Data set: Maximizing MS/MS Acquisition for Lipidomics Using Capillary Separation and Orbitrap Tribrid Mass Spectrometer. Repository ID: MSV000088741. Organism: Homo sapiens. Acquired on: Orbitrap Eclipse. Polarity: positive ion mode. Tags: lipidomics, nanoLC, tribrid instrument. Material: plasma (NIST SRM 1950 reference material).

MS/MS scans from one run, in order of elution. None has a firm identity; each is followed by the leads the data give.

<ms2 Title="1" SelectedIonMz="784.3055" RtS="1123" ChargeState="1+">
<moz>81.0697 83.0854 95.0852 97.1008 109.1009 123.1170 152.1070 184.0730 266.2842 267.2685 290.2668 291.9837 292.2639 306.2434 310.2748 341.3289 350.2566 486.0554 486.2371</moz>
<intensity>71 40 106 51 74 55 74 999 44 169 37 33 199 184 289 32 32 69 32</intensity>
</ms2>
Small ions: 152.1070 C9H14NO+, 123.1170 C9H15+, 109.1009 C8H13+, 97.1008 C7H13+, 95.0852 C7H11+, 81.0697 C6H9+.

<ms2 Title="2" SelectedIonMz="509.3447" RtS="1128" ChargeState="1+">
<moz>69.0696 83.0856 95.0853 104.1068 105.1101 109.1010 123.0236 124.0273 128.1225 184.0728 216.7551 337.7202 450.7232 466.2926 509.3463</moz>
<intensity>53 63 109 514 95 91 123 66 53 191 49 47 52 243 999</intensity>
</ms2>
Small ions: 109.1010 C8H13+, 104.1068 C5H14NO+, 95.0853 C7H11+, 83.0856 C6H11+, 69.0696 C5H9+.

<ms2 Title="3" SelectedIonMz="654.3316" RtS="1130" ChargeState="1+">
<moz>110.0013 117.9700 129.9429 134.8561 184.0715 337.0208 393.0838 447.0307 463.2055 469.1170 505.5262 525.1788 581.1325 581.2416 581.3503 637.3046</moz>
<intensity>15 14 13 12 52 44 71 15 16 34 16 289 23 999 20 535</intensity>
<assignment>"" "" "" "" "" "" "C15H23O8P2+" "" "" "" "" "C25H35O8P2+" "" "C29H43O8P2+" "" "C33H51O8P2+"</assignment>
</ms2>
Ion formula probably C33H54NO8P2+. Estimated probability 0.58.
Ranked candidates for C33H50O8P2 [M+NH4]+: 0.17 CC(C)(C)c1ccc(OP2(=O)OCC3(CO2)COP(=O)(Oc2ccc(C(C)(C)C)cc2C(C)(C)C)OC3)c(C(C)(C)C)c1 | 0.83 none of these

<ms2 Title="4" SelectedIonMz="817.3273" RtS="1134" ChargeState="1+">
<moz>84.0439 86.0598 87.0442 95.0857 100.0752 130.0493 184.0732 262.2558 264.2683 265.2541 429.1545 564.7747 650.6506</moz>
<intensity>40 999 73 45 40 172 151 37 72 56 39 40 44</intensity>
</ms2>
Small ions: 130.0493 C5H8NO3+, 87.0442 C4H7O2+, 86.0598 C4H8NO+.

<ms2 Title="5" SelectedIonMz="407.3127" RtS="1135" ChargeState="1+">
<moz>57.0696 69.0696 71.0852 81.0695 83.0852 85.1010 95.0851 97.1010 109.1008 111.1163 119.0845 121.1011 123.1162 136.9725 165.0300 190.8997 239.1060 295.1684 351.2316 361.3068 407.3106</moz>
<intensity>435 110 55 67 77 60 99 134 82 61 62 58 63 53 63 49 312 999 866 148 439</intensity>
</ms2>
Neutral losses: CH2O2 to 361.3068. Small ions: 123.1162 C9H15+, 121.1011 C9H13+, 111.1163 C8H15+, 109.1008 C8H13+, 97.1010 C7H13+, 95.0851 C7H11+, 85.1010 C6H13+, 83.0852 C6H11+, 81.0695 C6H9+, 71.0852 C5H11+, 69.0696 C5H9+, 57.0696 C4H9+.

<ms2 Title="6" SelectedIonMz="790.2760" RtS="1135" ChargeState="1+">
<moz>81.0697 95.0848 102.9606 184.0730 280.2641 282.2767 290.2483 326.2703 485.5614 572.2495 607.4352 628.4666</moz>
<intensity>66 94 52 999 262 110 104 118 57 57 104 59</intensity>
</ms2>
Small ions: 95.0848 C7H11+, 81.0697 C6H9+.

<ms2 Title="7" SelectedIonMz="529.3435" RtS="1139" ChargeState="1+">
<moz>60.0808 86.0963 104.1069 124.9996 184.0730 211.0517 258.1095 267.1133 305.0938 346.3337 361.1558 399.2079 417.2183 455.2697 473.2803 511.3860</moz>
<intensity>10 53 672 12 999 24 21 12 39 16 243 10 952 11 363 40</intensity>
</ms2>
Neutral losses: C4H8 to 473.2803. Small ions: 104.1069 C5H14NO+, 86.0963 C5H12N+.

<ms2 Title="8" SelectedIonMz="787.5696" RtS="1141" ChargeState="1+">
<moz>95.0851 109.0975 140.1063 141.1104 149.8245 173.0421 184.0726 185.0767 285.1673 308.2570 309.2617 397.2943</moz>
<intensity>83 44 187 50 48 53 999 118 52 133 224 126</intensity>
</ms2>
Small ions: 140.1063 C8H14NO+, 95.0851 C7H11+.
